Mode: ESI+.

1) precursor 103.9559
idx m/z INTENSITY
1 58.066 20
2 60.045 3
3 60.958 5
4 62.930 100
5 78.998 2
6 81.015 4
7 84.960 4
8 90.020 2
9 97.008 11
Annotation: Likely inorganic or metal-containing ion. A better scan would help confirm this. The spectrum may be mixed. tR 252 s. Energy setting: 50.

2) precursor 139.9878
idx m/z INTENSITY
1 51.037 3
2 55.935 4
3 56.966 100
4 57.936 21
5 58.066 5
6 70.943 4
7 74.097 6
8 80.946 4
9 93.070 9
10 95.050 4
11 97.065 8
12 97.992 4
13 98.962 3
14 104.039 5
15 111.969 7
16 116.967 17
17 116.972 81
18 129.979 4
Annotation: Likely inorganic or metal-containing ion. The spectrum may be mixed. tR 252 s. Energy setting: 50.

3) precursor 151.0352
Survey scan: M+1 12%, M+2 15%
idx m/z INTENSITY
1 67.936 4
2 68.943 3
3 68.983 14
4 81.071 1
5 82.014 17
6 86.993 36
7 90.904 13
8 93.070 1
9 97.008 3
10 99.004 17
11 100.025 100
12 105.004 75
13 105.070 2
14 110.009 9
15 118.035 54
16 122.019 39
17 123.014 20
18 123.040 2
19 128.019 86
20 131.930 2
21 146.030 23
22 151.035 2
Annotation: Reads as magnesium adduct ion (MgC5H7N2O2+). tR 252 s. Energy setting: 50.

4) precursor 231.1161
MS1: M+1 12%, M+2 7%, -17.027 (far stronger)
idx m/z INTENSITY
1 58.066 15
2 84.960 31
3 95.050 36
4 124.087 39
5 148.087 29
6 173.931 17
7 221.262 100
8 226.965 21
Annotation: No confident formula. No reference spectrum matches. tR 252 s. Energy setting: 50.

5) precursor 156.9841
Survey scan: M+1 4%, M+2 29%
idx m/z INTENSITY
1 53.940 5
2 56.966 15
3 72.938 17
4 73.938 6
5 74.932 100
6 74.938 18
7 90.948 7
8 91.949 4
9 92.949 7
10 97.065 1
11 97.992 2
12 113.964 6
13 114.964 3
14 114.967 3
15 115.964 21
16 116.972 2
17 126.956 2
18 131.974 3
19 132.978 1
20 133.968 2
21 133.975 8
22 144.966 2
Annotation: Likely inorganic or metal-containing ion. tR 252 s. Energy setting: 50.

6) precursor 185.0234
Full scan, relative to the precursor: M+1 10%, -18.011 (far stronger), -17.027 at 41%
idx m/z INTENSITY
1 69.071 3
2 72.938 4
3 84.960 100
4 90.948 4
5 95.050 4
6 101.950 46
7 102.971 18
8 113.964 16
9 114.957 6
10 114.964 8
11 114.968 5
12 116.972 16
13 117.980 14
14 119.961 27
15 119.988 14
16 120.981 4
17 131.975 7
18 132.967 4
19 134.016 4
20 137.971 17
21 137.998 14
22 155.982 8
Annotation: Likely inorganic or metal-containing ion. tR 254 s. Energy setting: 50.

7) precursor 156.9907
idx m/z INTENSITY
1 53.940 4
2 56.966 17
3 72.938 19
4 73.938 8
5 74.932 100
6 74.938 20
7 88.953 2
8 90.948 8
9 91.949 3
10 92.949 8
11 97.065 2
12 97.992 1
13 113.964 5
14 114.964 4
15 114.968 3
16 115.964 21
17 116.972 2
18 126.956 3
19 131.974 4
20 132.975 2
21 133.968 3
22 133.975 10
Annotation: Likely inorganic or metal-containing ion. The spectrum may be mixed. tR 256 s. Energy setting: 50.

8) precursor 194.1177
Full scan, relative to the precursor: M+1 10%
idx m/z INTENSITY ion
1 58.066 24 C3H8N+
2 59.074 2
3 107.050 6 C7H7O+ loss of C4H9NO
4 135.044 100 C8H7O2+ loss of C3H9N
5 194.118 24 C11H16NO2+ precursor
Annotation: Tentatively (4-carboxyphenyl)methyl-trimethylazanium, C[N+](C)(C)Cc1ccc(C(=O)O)cc1 (C11H16NO2, [M]+). tR 256 s. Energy setting: 50.
Candidates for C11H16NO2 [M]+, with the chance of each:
  (4-carboxyphenyl)methyl-trimethylazanium, C[N+](C)(C)Cc1ccc(C(=O)O)cc1 (0.58)
  (3-carboxyphenyl)methyl-trimethylazanium, C[N+](C)(C)Cc1cccc(C(=O)O)c1 (0.06)
  something else (0.36)

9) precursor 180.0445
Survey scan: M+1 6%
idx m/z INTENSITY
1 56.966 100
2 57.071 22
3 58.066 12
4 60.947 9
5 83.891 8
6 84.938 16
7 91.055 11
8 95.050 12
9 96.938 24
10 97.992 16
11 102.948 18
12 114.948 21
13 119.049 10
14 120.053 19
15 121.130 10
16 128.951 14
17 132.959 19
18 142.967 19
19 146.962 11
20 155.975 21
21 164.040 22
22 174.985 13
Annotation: Reads as iron adduct ion (FeC5H16O3+). A better scan would help confirm this. tR 256 s. Energy setting: 50.

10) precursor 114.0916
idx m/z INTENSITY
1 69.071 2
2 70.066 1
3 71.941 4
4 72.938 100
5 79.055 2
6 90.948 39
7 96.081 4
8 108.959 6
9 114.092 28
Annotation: Ion formula probably C6H12NO+. Some main peaks are unassigned, so the spectrum may be mixed. The spectrum may be mixed. tR 256 s. Energy setting: 50.

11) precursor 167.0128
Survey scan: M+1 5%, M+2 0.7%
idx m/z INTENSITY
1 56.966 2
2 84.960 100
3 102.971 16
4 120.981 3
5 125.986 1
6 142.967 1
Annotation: Reads as calcium adduct ion (CaC5H7N2O2+). tR 257 s. Energy setting: 50.

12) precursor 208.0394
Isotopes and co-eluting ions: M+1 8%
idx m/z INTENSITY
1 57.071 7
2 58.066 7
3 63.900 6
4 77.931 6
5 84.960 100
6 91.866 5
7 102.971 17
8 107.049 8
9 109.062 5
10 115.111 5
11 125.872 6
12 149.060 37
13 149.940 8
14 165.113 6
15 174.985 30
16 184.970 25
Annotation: Likely inorganic or metal-containing ion. tR 257 s. Energy setting: 50.

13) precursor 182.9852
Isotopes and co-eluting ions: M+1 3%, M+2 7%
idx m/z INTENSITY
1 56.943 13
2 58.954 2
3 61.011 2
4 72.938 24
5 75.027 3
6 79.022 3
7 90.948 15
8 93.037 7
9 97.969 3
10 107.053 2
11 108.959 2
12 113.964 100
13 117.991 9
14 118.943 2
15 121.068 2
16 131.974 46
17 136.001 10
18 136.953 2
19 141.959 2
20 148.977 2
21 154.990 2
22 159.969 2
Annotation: Likely inorganic or metal-containing ion. tR 257 s. Energy setting: 50.

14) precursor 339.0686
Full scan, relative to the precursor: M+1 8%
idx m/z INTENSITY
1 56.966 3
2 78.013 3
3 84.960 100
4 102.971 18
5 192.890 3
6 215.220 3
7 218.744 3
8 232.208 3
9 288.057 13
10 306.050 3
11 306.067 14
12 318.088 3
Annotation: Likely inorganic or metal-containing ion. tR 258 s. Energy setting: 50.

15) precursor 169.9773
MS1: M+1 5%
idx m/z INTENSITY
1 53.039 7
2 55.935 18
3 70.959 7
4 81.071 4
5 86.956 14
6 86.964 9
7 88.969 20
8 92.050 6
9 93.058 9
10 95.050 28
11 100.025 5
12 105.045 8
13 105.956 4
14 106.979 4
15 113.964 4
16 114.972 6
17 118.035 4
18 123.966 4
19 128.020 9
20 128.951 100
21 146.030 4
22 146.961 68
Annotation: Likely inorganic or metal-containing ion. tR 258 s. Energy setting: 50.

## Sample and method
Mass spectrometer: Thermo Q Exactive HF hybrid Orbitrap
Sample metadata: run type: pooled QC; material: Phytoplankton
Data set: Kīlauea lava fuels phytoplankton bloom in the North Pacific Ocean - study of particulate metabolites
